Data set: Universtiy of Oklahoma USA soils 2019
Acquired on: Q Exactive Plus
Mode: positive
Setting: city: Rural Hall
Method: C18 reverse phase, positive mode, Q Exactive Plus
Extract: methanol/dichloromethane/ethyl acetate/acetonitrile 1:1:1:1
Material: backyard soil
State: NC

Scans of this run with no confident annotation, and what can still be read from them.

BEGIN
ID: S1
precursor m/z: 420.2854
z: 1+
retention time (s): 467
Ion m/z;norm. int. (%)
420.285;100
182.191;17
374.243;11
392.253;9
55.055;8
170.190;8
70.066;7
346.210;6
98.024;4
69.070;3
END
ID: C23H38N3O4+; most likely C23H37N3O4 as [M+H]+. No structure assigned.
Peak assignments: 420.285 C23H38N3O4+ precursor | 392.253 C21H34N3O4+ (C2H4 lost) | 374.243 C21H32N3O3+ (C2H6O lost) | 182.191 C12H24N+ | 170.190 C11H24N+ | 98.024 C4H4NO2+ | 70.066 C4H8N+ | 69.070 C5H9+ | 55.055 C4H7+

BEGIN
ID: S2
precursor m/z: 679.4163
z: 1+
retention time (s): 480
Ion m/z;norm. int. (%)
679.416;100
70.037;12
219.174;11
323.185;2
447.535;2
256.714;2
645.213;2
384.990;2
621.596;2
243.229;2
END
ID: Composition C39H60NaO8+; not identified further. Another ion of the same compound would help confirm this.

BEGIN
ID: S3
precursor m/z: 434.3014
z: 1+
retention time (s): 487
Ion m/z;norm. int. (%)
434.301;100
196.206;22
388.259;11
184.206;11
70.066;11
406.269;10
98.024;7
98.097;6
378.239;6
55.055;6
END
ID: C24H40N3O4+; most likely C24H39N3O4 as [M+H]+. No structure assigned.
Peak assignments: 434.301 C24H40N3O4+ precursor | 406.269 C22H36N3O4+ (C2H4 lost) | 388.259 C22H34N3O3+ (C2H6O lost) | 378.239 C20H32N3O4+ (C4H8 lost) | 196.206 C13H26N+ | 184.206 C12H26N+ | 98.097 C6H12N+ | 98.024 C4H4NO2+ | 70.066 C4H8N+ | 55.055 C4H7+

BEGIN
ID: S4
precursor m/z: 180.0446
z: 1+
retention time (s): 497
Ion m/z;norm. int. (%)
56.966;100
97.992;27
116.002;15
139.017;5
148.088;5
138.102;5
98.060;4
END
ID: Likely calcium adduct ion: CaC6H10N3O+.

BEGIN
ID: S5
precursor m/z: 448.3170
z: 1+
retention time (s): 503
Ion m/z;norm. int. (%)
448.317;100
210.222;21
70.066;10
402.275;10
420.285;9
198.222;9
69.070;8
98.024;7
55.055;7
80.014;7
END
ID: Tentative composition C25H42N3O4+.
Peak assignments: 448.317 C25H42N3O4+ precursor | 420.285 C23H38N3O4+ (C2H4 lost) | 402.275 C23H36N3O3+ (C2H6O lost) | 210.222 C14H28N+ | 198.222 C13H28N+ | 98.024 C4H4NO2+ | 80.014 C4H2NO+ | 70.066 C4H8N+ | 69.070 C5H9+ | 55.055 C4H7+

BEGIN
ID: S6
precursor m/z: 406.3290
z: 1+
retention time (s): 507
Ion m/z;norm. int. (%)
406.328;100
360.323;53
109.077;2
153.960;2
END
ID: Tentative composition C23H45NNaO3+.
Chance of each structure for C23H45NO3 [M+Na]+: Serinolamide A, CCCCCCCCCCCCCC=CCCC(=O)N(C)C(CO)COC (0.28) | not listed (0.72)
Peak assignments: 406.328 C23H45NNaO3+ precursor | 360.323 C22H43NNaO+ (CH2O2 lost)

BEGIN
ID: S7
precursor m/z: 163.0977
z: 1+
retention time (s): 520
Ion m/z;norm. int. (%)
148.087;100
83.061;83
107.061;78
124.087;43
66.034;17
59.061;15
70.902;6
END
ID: Composition C8H11N4+; not identified further.
Peak assignments: 124.087 C6H10N3+ (C2HN lost) | 107.061 C6H7N2+ (C2H4N2 lost) | 83.061 C4H7N2+ (C4H4N2 lost) | 66.034 C4H4N+ (C4H7N3 lost) | 59.061 C2H7N2+

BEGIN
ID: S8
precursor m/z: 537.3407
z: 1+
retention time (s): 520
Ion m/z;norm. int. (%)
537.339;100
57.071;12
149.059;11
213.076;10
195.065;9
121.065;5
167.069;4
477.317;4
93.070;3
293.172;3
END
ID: Fragments with one fitting formula: 93.070 C7H9+, 57.071 C4H9+. No formula scored well. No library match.

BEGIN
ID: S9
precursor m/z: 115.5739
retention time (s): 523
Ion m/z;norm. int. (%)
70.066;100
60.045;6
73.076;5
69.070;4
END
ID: No formula scored well. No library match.

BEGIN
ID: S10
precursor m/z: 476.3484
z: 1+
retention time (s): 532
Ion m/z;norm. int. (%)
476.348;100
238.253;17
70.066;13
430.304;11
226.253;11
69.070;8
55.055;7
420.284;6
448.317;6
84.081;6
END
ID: Tentative composition C27H46N3O4+.
Peak assignments: 476.348 C27H46N3O4+ precursor | 448.317 C25H42N3O4+ (C2H4 lost) | 238.253 C16H32N+ | 226.253 C15H32N+ | 84.081 C5H10N+ | 70.066 C4H8N+ | 69.070 C5H9+ | 55.055 C4H7+

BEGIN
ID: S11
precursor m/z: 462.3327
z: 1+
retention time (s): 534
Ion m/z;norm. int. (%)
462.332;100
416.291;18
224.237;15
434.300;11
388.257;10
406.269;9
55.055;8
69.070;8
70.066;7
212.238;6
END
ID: Tentative composition C26H44N3O4+.
Peak assignments: 462.332 C26H44N3O4+ precursor | 434.300 C24H40N3O4+ (C2H4 lost) | 416.291 C24H38N3O3+ (C2H6O lost) | 406.269 C22H36N3O4+ (C4H8 lost) | 224.237 C15H30N+ | 212.238 C14H30N+ | 70.066 C4H8N+ | 69.070 C5H9+ | 55.055 C4H7+

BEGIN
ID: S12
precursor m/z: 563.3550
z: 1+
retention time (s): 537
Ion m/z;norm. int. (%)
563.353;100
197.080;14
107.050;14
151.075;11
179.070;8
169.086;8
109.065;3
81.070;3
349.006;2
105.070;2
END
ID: Fragments with one fitting formula: 107.050 C7H7O+, 105.070 C8H9+, 81.070 C6H9+. Formula candidates: C30H52NaO8+ 0.13; C32H51O8+ 0.08. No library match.

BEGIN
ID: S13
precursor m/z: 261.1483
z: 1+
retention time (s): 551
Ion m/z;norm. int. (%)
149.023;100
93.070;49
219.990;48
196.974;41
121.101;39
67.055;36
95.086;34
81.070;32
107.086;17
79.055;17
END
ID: [M+H-H2O]+ of C16H22O4; a weak lead is Dibutyl phthalate, CCCCOC(=O)c1ccccc1C(=O)OCCCC or something close to it. Likely class: Benzene and substituted derivatives.
Chance of each structure for C16H22O4 [M+H-H2O]+: Dibutyl phthalate, CCCCOC(=O)c1ccccc1C(=O)OCCCC (0.36) | Octyl hydrogen phthalate, CCCCCCCCOC(=O)c1ccccc1C(=O)O (0.16) | MEHP, CCCCC(CC)COC(=O)c1ccccc1C(=O)O (0.07) | not listed (0.41)
Peak assignments: 149.023 C8H5O3+ | 121.101 C9H13+ | 107.086 C8H11+ | 95.086 C7H11+ | 93.070 C7H9+ | 81.070 C6H9+ | 79.055 C6H7+ | 67.055 C5H7+

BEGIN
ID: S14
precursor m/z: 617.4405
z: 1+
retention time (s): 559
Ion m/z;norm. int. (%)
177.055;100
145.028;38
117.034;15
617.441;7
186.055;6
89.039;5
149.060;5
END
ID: [M+H]+ of C37H60O7; a weak lead is COc1cc(C=CC(=O)OCC2COC(=O)CCCCCCCCCCCCCCCCCCCCCCCO2)ccc1O or something close to it.
Chance of each structure: COc1cc(C=CC(=O)OCC2COC(=O)CCCCCCCCCCCCCCCCCCCCCCCO2)ccc1O as [M+H]+ (0.32) | COc1cc(C=CC(=O)OCCCCCCCCCCCCCCCCCCCCCCCC(=O)OCC(O)CO)ccc1O as [M+H-H2O]+ (0.09) | not listed (0.59)
Peak assignments: 617.441 C37H61O7+ precursor | 177.055 C10H9O3+ | 149.060 C9H9O2+ | 145.028 C9H5O2+ | 117.034 C8H5O+ | 89.039 C7H5+

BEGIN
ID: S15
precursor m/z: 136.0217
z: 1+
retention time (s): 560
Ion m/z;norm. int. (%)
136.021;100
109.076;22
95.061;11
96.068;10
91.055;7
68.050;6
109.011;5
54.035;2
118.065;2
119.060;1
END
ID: Tentative composition C7H6NS+. This spectrum alone may not be enough to confirm it.

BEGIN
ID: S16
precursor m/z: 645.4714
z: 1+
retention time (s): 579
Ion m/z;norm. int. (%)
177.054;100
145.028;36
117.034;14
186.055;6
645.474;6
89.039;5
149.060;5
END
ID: Tentative composition C39H65O7+.
Peak assignments: 645.474 C39H65O7+ precursor | 177.054 C10H9O3+ | 149.060 C9H9O2+ | 145.028 C9H5O2+ | 117.034 C8H5O+ | 89.039 C7H5+

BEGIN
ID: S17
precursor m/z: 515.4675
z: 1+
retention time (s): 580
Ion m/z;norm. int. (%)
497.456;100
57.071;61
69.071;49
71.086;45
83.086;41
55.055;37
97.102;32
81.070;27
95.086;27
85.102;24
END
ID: C31H63O5+; most likely C31H62O5 as [M+H]+. No structure assigned.
Peak assignments: 497.456 C31H61O4+ (H2O lost) | 97.102 C7H13+ | 95.086 C7H11+ | 85.102 C6H13+ | 83.086 C6H11+ | 81.070 C6H9+ | 71.086 C5H11+ | 69.071 C5H9+ | 57.071 C4H9+ | 55.055 C4H7+

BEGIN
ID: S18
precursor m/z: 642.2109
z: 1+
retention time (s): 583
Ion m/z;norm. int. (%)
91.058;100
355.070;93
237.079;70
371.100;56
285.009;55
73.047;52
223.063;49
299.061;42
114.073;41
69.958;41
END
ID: Likely siloxane background ion.

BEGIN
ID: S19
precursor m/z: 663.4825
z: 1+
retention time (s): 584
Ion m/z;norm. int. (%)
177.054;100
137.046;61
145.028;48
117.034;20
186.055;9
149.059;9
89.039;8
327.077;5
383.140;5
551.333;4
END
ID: [M+H]+ of C39H66O8; a weak lead is COc1cc(C=CC(=O)OCCCCCCCCCCCCCCCCCCCCCCCCCC(=O)OCC(O)CO)ccc1O or something close to it.
Chance of each structure for C39H66O8 [M+H]+: COc1cc(C=CC(=O)OCCCCCCCCCCCCCCCCCCCCCCCCCC(=O)OCC(O)CO)ccc1O (0.56) | not listed (0.44)
Peak assignments: 177.054 C10H9O3+ | 149.059 C9H9O2+ | 145.028 C9H5O2+ | 137.046 C4H9O5+ | 117.034 C8H5O+ | 89.039 C7H5+

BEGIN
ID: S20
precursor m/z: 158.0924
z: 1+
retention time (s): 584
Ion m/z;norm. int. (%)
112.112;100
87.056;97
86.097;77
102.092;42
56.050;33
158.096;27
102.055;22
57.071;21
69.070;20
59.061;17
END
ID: Composition C6H12N3O2+; not identified further.
Peak assignments: 102.092 C5H12NO+ (CN2O lost) | 102.055 C4H8NO2+ (C2H4N2 lost) | 87.056 C3H7N2O+ (C3H5NO lost) | 86.097 C5H12N+ (CN2O2 lost) | 69.070 C5H9+ (CH3N3O2 lost) | 59.061 C2H7N2+ (C4H5NO2 lost) | 57.071 C4H9+ | 56.050 C3H6N+

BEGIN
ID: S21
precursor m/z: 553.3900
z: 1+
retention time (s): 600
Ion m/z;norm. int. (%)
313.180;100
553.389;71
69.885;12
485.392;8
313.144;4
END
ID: Tentative composition C30H58NaO5S+. This scan alone may not settle the call.
Chance of each structure for C30H58O5S [M+Na]+: Didodecyl 3,3'-sulphinylbispropionate, CCCCCCCCCCCCOC(=O)CC[S+]([O-])CCC(=O)OCCCCCCCCCCCC (0.24) | not listed (0.76)
Peak assignments: 553.389 C30H58NaO5S+ precursor | 313.180 C15H30NaO3S+ | 313.144 C14H26NaO4S+

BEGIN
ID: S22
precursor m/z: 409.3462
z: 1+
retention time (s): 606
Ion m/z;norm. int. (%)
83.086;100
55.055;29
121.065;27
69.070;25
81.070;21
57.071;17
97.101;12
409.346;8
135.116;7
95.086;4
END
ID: [M+H]+ of C29H44O; best candidate, uncertain: CCC(C=CC(C)C1CCC2C3CCC4=CC(=O)C=CC4(C)C3CCC12C)C(C)C.
Chance of each structure for C29H44O [M+H]+: CCC(C=CC(C)C1CCC2C3CCC4=CC(=O)C=CC4(C)C3CCC12C)C(C)C (0.59) | CCC(C=CC(C)C1CCC2C3CC(=O)C4=CC=CCC4(C)C3CCC12C)C(C)C (0.06) | CCC(C=CC(C)C1CCC2C3CCC4=CC=CC(=O)C4(C)C3CCC12C)C(C)C (0.05) | not listed (0.30)
Peak assignments: 409.346 C29H45O+ precursor | 135.116 C10H15+ | 121.065 C8H9O+ | 97.101 C7H13+ | 95.086 C7H11+ | 83.086 C6H11+ | 81.070 C6H9+ | 69.070 C5H9+ | 57.071 C4H9+ | 55.055 C4H7+

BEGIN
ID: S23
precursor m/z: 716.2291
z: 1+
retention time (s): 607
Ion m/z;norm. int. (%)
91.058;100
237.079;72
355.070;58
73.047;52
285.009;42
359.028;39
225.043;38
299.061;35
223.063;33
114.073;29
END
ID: Likely siloxane background ion.

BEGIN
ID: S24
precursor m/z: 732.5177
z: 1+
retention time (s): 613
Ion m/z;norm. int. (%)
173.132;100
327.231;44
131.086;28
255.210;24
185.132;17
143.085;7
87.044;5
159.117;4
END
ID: [M+NH4]+ of C46H66O6; best candidate, uncertain: CC(C)c1ccc2c(c1)CCC1C(C)(C(=O)OCCOCCOCCOC(=O)C3(C)CCCC4(C)c5ccc(C(C)C)cc5CCC34)CCCC21C. Likely class: Prenol lipids.
Chance of each structure for C46H66O6 [M+NH4]+: CC(C)c1ccc2c(c1)CCC1C(C)(C(=O)OCCOCCOCCOC(=O)C3(C)CCCC4(C)c5ccc(C(C)C)cc5CCC34)CCCC21C (0.65) | not listed (0.35)
Peak assignments: 327.231 C22H31O2+ | 255.210 C19H27+ | 185.132 C14H17+ | 173.132 C13H17+ | 159.117 C12H15+ | 143.085 C11H11+ | 131.086 C10H11+ | 87.044 C4H7O2+

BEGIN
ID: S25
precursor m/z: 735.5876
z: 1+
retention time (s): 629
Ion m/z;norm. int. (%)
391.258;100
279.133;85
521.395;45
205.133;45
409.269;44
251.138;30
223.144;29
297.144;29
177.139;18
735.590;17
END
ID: Formula candidates: C43H79N2O7+ 0.30. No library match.

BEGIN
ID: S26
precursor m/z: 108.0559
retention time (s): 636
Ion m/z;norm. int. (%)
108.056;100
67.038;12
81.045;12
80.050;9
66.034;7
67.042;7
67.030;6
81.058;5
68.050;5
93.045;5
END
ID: Composition C5H6N3+; not identified further.
Peak assignments: 108.056 C5H6N3+ precursor | 81.045 C4H5N2+ (HCN lost) | 68.050 C4H6N+ (CN2 lost) | 67.030 C3H3N2+ (C2H3N lost) | 66.034 C4H4N+ (CH2N2 lost)

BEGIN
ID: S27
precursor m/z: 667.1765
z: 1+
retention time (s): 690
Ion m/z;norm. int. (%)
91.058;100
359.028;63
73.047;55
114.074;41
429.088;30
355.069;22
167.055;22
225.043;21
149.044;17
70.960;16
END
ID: Likely siloxane background ion.

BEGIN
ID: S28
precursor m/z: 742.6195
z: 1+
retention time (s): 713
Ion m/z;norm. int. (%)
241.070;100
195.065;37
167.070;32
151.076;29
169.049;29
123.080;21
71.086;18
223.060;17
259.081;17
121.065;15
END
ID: Fragments with one fitting formula: 71.086 C5H11+. No formula scored well. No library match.

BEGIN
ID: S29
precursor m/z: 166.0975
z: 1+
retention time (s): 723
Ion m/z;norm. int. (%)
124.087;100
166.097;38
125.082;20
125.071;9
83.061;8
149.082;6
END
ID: C8H12N3O+; most likely C8H11N3O as [M+H]+. No structure assigned.
Chance of each structure for C8H11N3O [M+H]+: N-(2,5-dimethylpyrimidin-4-yl)acetamide, CC(=O)Nc1nc(C)ncc1C (in silico) (0.09) | CC(=O)Nc1cnc(C)nc1C (in silico) (0.04) | CC(=O)Nc1nc(C)cnc1C (in silico) (0.04) | not listed (0.83)
Peak assignments: 166.097 C8H12N3O+ precursor | 125.071 C6H9N2O+ (C2H3N lost) | 124.087 C6H10N3+ (C2H2O lost) | 83.061 C4H7N2+ (C4H5NO lost)

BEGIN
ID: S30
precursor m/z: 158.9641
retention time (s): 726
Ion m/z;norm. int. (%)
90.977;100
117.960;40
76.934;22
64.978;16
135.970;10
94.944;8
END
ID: Likely inorganic or metal-containing ion.
